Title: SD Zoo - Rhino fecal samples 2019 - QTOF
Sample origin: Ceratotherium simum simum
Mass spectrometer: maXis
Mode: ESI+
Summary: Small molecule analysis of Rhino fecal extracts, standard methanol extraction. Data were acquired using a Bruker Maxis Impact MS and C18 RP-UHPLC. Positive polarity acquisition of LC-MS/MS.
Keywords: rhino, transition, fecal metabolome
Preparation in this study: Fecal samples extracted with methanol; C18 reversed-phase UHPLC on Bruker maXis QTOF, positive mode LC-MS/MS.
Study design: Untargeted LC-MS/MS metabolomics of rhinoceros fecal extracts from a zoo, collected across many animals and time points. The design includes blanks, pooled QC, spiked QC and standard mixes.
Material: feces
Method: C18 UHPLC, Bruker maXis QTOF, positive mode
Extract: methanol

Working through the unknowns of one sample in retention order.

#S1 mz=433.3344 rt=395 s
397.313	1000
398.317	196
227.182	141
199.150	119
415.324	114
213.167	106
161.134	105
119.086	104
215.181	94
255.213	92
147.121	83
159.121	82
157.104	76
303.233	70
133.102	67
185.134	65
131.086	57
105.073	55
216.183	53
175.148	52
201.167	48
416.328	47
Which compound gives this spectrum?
The ion is C27H45O4+. Likely class: Steroids and steroid derivatives. A better scan would help confirm this.
Peaks:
  119.086 C9H11+
  131.086 C10H11+
  133.102 C10H13+
  157.104 C12H13+
  161.134 C12H17+
  175.148 C13H19+
  185.134 C14H17+
  199.150 C15H19+
  201.167 C15H21+
  213.167 C16H21+
  215.181 C16H23+
  227.182 C17H23+
  255.213 C19H27+
  303.233 C20H31O2+
  397.313 C27H41O2+ loss of 2 H2O
  415.324 C27H43O3+ loss of H2O
Possible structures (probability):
  0.04 3beta,4beta-dihydroxycholest-5-en-26-oate, CC(CCCC(C)C1CCC2C3CC=C4C(O)C(O)CCC4(C)C3CCC12C)C(=O)O as [M+H]+
  0.04 trihydroxycholestanoic acid, CC(CCCC(C)C1CCC2C3C(O)CC4CC(O)CCC4(C)C3CC(O)C12C)C(=O)O as [M+H-H2O]+
  0.03 CC(CCCC(C)C1CC(O)C2C3C(O)CC4CC(O)CCC4(C)C3CCC12C)C(=O)O as [M+H-H2O]+
  0.03 CC(CCCC(C)C1C(O)CC2C3C(O)CC4CC(O)CCC4(C)C3CCC21C)C(=O)O as [M+H-H2O]+
  0.86 not listed

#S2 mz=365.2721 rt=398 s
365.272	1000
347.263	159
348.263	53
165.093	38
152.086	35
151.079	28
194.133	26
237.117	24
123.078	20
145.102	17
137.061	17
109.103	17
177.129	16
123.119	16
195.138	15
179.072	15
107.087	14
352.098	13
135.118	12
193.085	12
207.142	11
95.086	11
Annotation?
Ion C22H37O4+, likely [M+H]+ of C22H36O4; structure open. A better scan would help confirm this.
Peaks:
  95.086 C7H11+
  107.087 C8H11+
  109.103 C8H13+
  123.119 C9H15+
  135.118 C10H15+
  137.061 C8H9O2+
  145.102 C11H13+
  165.093 C10H13O2+
  177.129 C12H17O+
  179.072 C10H11O3+
  193.085 C11H13O3+
  195.138 C12H19O2+
  207.142 C13H19O2+
  237.117 C13H17O4+
  347.263 C22H35O3+ loss of H2O
  365.272 C22H37O4+ precursor

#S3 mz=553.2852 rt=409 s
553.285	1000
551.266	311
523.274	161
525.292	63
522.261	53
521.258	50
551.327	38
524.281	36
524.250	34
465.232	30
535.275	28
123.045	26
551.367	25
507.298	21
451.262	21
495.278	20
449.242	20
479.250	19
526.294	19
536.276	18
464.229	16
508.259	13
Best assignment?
Best ion formula, uncertain: C30H42NaO8+. A better scan would help confirm this.
